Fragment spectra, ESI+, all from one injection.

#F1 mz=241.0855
LOW [0-10%] at m/z 95.049	135.044	197.096.
MID [10-40%] at m/z 241.086 [C15H13O3+ (precursor)].
HIGH [40-100%] at m/z 105.034 [C7H5O+]	163.039 [C9H7O3+ (C6H6 lost)].
Assignment: Tentatively methyl 4-benzoylbenzoate, COC(=O)c1ccc(C(=O)c2ccccc2)cc1 (C15H12O3, [M+H]+). Class: Benzene and substituted derivatives. It comes off at 293 s.
Candidates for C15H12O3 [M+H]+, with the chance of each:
51% methyl 4-benzoylbenzoate, COC(=O)c1ccc(C(=O)c2ccccc2)cc1
3% Cc1cc2ooc2c(C(=O)c2ccccc2)c1C
46% not listed

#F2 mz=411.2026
LOW [0-10%] at m/z 248.119 [C16H14N3+]	294.124 [C17H16N3O2+].
MID [10-40%] at m/z 185.071 [C11H9N2O+]	213.066 [C12H9N2O2+].
HIGH [40-100%] at m/z 266.129 [C16H16N3O+].
Assignment: Likely CC(C)C(NC(=O)C(NC(=O)c1cc2c(cn1)[nH]c1ccccc12)C(C)C)C(=O)O or a close isomer (C22H26N4O4, [M+H]+). Class: Carboxylic acids and derivatives. It comes off at 290 s.
Candidates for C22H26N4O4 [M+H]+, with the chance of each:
77% CC(C)C(NC(=O)C(NC(=O)c1cc2c(cn1)[nH]c1ccccc12)C(C)C)C(=O)O
23% not listed

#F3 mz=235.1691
LOW [0-10%] at m/z 55.050	65.961	81.070 [C6H9+]	95.086 [C7H11+]	105.070 [C8H9+]	133.065 [C9H9O+]	155.019	169.034	171.014	223.200	224.116	225.096.
MID [10-40%] at m/z 179.106 [C11H15O2+ (C4H8 lost)].
HIGH [40-100%] at m/z 57.070 [C4H9+]	235.169 [C15H23O2+ (precursor)].
Assignment: [M+H]+ of C15H22O2, probably 3,5-Ditert-butyl-4-hydroxybenzaldehyde, CC(C)(C)c1cc(C=O)cc(C(C)(C)C)c1O. It comes off at 287 s.
Candidates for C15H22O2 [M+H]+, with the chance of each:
80% 3,5-Ditert-butyl-4-hydroxybenzaldehyde, CC(C)(C)c1cc(C=O)cc(C(C)(C)C)c1O
6% 3,5-Di-tert-butylsalicylaldehyde, CC(C)(C)c1cc(C=O)c(O)c(C(C)(C)C)c1
14% not listed

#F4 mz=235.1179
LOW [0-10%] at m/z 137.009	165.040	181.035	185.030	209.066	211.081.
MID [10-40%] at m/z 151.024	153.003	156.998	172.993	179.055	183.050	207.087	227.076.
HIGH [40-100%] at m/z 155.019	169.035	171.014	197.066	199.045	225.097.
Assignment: Mass differences fit C2H4 to 207.087, C4H8 to 179.055. It comes off at 278 s.

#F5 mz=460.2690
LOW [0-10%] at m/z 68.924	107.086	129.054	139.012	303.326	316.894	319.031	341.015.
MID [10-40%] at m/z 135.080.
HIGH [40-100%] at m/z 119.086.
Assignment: Tentative formulas, best first: C26H38NO6+, score 0.69. Assuming C26H38NO6+: fragments: 135.080 C9H11O+, 129.054 C6H9O3+, 119.086 C9H11+, 107.086 C8H11+. It comes off at 283 s.

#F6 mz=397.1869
LOW [0-10%] at m/z 65.951	66.042	69.070 [C5H9+]	174.055	223.183	252.123	262.134 [C17H16N3+]	308.141.
MID [10-40%] at m/z 185.071 [C11H9N2O+]	212.082 [C12H10N3O+]	213.065 [C12H9N2O2+].
HIGH [40-100%] at m/z 280.144 [C17H18N3O+].
Assignment: Tentatively CCC(C)C(NC(=O)c1cc2c(cn1)[nH]c1ccccc12)C(=O)NC(C)C(=O)O or a related isomer (C21H24N4O4, [M+H]+). Class: Carboxylic acids and derivatives. It comes off at 280 s.
Candidates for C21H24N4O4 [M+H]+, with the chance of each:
18% CCC(C)C(NC(=O)c1cc2c(cn1)[nH]c1ccccc12)C(=O)NC(C)C(=O)O
4% CC(C)CC(NC(=O)c1cc2c(cn1)[nH]c1ccccc12)C(=O)NC(C)C(=O)O
78% not listed

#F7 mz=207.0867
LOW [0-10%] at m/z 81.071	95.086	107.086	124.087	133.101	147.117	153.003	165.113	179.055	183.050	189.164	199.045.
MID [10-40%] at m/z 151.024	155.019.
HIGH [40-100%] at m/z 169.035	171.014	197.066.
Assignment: Mass differences fit C4H8 to 151.024. It comes off at 278 s.

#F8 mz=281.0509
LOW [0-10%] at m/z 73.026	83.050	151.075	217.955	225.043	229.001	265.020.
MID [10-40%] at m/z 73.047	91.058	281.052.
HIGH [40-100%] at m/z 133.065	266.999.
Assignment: Likely siloxane background ion. It comes off at 279 s.

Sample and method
Organism or sample type: Pseudomonas donghuensis
Acquired on: Q Exactive HF
Strain: SVBP6
Dataset: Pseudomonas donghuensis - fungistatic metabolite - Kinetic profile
